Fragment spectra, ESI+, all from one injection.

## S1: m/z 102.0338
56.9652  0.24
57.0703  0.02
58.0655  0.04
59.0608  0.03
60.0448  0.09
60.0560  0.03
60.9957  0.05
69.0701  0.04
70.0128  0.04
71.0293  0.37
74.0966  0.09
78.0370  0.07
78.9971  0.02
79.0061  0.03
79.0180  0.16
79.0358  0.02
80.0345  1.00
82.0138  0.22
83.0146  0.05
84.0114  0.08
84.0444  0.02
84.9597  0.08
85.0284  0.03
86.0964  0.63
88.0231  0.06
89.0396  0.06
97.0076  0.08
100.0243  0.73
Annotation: No confident match or formula. Retention time: 12 s.

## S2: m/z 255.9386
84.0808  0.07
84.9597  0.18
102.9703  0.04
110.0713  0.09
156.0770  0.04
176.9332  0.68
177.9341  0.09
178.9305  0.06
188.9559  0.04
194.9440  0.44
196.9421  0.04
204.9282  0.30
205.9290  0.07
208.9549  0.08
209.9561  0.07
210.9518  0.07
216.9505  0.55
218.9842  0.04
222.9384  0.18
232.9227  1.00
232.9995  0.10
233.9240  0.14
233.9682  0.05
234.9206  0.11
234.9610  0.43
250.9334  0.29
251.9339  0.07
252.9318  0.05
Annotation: Reads as inorganic or metal-containing ion. Retention time: 13 s.

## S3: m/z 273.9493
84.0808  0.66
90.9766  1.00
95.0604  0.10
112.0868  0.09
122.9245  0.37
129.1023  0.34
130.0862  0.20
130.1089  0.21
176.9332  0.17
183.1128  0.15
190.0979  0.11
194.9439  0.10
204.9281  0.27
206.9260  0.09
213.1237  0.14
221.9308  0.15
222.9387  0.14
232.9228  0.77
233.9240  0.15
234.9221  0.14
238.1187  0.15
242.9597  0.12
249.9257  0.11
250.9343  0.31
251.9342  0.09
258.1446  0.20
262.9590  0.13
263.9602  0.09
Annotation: Reads as inorganic or metal-containing ion. Retention time: 13 s.

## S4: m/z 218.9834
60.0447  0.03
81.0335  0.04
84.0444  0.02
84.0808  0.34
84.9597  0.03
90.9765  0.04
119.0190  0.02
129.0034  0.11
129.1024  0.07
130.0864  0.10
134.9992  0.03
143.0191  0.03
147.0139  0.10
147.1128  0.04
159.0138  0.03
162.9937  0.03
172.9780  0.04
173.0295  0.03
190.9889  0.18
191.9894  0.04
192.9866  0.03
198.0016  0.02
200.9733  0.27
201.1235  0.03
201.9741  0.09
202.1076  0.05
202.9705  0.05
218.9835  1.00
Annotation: Best ion formula, uncertain: C7H4N2NaO3S+. This spectrum alone may not be enough to confirm it. Retention time: 13 s.

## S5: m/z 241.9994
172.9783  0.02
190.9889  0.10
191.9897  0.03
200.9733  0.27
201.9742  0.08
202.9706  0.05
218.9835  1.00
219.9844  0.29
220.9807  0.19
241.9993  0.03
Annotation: Reads as inorganic or metal-containing ion. Retention time: 14 s.

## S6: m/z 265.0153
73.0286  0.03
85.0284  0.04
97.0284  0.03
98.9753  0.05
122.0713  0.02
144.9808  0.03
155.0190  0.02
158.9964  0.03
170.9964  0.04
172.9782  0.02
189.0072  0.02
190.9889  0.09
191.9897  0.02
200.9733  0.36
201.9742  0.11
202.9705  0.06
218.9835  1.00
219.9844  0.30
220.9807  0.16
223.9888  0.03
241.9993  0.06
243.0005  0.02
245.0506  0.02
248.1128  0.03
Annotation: Reads as inorganic or metal-containing ion. Retention time: 14 s.

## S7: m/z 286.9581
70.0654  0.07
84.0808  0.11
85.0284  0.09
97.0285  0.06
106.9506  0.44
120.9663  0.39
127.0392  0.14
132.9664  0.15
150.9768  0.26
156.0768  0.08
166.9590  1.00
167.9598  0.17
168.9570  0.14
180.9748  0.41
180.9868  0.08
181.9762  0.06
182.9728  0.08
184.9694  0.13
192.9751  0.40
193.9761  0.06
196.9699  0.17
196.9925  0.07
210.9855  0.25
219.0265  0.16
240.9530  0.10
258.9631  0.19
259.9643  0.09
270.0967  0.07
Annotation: Reads as inorganic or metal-containing ion. A better scan would help confirm this. Retention time: 14 s.

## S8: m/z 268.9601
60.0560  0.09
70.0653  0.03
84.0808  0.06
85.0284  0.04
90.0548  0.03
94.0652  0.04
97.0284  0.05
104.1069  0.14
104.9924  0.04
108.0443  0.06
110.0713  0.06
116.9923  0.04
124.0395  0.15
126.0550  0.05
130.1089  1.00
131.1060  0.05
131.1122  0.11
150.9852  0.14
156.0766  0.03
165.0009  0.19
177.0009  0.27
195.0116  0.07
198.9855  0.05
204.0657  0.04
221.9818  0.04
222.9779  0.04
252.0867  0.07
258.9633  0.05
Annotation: Best ion formula, uncertain: C9H6N2O2PS2+. A better scan would help confirm this. Some main peaks are unassigned, so the spectrum may be mixed. Retention time: 14 s.

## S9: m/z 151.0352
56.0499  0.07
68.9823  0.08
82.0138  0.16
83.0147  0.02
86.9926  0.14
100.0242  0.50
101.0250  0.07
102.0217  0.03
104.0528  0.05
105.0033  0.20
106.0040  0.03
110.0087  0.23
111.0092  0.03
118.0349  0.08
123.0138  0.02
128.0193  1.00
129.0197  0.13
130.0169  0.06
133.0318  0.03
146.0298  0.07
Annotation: Reads as magnesium adduct ion (MgC5H7N2O2+). Retention time: 16 s.

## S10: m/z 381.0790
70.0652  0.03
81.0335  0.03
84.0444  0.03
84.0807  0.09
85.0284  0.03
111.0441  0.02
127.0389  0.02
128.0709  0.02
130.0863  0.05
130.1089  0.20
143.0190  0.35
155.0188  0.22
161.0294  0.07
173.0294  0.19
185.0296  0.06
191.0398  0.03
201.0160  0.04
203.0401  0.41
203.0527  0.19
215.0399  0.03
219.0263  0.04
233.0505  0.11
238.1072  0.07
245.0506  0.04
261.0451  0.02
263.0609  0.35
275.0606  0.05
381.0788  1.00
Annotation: Neutral losses: C6H10O5 to 219.0263. Small ions: 130.0863 C6H12NO2+, 128.0709 C6H10NO2+, 127.0389 C6H7O3+, 111.0441 C6H7O2+, 85.0284 C4H5O2+, 84.0807 C5H10N+, 84.0444 C4H6NO+, 81.0335 C5H5O+, 70.0652 C4H8N+. Retention time: 16 s.

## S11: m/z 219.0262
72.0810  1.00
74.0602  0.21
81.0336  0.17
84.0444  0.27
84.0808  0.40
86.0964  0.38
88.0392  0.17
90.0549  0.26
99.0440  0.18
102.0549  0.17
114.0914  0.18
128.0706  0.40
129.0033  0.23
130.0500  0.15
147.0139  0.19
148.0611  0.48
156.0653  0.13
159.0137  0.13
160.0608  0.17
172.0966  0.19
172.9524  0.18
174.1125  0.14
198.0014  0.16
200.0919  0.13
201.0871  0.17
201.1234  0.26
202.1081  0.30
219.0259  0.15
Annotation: Small ions: 130.0500 C5H8NO3+, 102.0549 C4H8NO2+, 99.0440 C5H7O2+, 90.0549 C3H8NO2+, 88.0392 C3H6NO2+, 84.0444 C4H6NO+, 81.0336 C5H5O+, 74.0602 C3H8NO+. Retention time: 16 s.

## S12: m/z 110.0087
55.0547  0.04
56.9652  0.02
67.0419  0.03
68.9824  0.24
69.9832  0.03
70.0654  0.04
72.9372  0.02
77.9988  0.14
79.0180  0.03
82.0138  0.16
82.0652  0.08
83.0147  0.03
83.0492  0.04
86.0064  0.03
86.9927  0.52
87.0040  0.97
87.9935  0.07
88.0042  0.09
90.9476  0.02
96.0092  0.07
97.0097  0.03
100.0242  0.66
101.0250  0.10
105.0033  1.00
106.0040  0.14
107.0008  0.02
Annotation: Reads as magnesium adduct ion (MgC3H4NO2+). Retention time: 17 s.

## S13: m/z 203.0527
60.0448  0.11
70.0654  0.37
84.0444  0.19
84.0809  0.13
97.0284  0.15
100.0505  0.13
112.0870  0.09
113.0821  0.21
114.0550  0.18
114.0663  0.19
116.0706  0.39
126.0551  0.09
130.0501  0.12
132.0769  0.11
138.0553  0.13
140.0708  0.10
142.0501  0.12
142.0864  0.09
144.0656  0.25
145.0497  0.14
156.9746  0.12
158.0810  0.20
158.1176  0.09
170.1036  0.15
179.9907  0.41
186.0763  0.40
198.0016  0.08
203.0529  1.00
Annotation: Small ions: 138.0553 C7H8NO2+, 130.0501 C5H8NO3+, 126.0551 C6H8NO2+, 100.0505 C3H6N3O+, 84.0444 C4H6NO+, 60.0448 C2H6NO+. Retention time: 18 s.

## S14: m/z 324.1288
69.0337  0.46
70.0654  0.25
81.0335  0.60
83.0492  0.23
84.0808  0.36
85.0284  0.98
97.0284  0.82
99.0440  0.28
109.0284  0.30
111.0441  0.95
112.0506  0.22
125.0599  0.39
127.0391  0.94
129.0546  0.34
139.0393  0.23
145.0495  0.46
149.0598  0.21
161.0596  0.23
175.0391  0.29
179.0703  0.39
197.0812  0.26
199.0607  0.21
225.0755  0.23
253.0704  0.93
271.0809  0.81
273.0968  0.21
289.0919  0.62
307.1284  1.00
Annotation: Best ion formula, uncertain: C12H22NO9+. Retention time: 19 s.
Peak assignments: m/z 69.0337 C4H5O+ | m/z 70.0654 C4H8N+ | m/z 81.0335 C5H5O+ | m/z 83.0492 C5H7O+ | m/z 84.0808 C5H10N+ | m/z 85.0284 C4H5O2+ | m/z 97.0284 C5H5O2+ | m/z 99.0440 C5H7O2+ | m/z 109.0284 C6H5O2+ | m/z 111.0441 C6H7O2+ | m/z 125.0599 C7H9O2+ loss of C5H13NO7 | m/z 127.0391 C6H7O3+ loss of C6H15NO6 | m/z 129.0546 C6H9O3+ loss of C6H13NO6 | m/z 139.0393 C7H7O3+ loss of C5H15NO6 | m/z 145.0495 C6H9O4+ loss of C6H13NO5 | m/z 149.0598 C9H9O2+ loss of C3H13NO7 | m/z 161.0596 C10H9O2+ loss of C2H13NO7 | m/z 175.0391 C10H7O3+ loss of C2H15NO6 | m/z 179.0703 C10H11O3+ loss of C2H11NO6 | m/z 197.0812 C10H13O4+ loss of C2H9NO5 | m/z 199.0607 C9H11O5+ loss of C3H11NO4 | m/z 225.0755 C11H13O5+ loss of CH9NO4 | m/z 253.0704 C12H13O6+ loss of H9NO3 | m/z 271.0809 C12H15O7+ loss of 2 H2O + NH3 | m/z 289.0919 C12H17O8+ loss of H2O + NH3

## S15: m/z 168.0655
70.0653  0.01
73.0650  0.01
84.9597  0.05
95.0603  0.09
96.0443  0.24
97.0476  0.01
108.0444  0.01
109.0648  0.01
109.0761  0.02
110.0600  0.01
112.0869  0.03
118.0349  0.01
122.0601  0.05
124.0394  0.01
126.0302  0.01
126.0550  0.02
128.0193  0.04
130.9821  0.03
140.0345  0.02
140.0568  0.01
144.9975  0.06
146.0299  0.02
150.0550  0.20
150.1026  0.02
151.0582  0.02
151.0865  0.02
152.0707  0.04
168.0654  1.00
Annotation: C8H10NO3+; most likely C8H9NO3 as [M+H]+. No structure assigned. Retention time: 19 s.
Peak assignments: m/z 70.0653 C4H8N+ loss of C4H2O3 | m/z 96.0443 C5H6NO+ loss of C3H4O2 | m/z 108.0444 C6H6NO+ loss of C2H4O2 | m/z 109.0648 C7H9O+ loss of CHNO2 | m/z 110.0600 C6H8NO+ loss of C2H2O2 | m/z 122.0601 C7H8NO+ loss of CH2O2 | m/z 126.0550 C6H8NO2+ loss of C2H2O | m/z 140.0345 C6H6NO3+ loss of C2H4 | m/z 150.0550 C8H8NO2+ loss of H2O | m/z 168.0654 precursor

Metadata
Organism: Homo sapiens
Instrument: Q Exactive
Method: positive mode, Q Exactive
Material: stool
Clinical group: schizophrenia
Dataset: Schizophrenia and aging study
Keywords: Metabolomics, Stool, LC/MS
MassIVE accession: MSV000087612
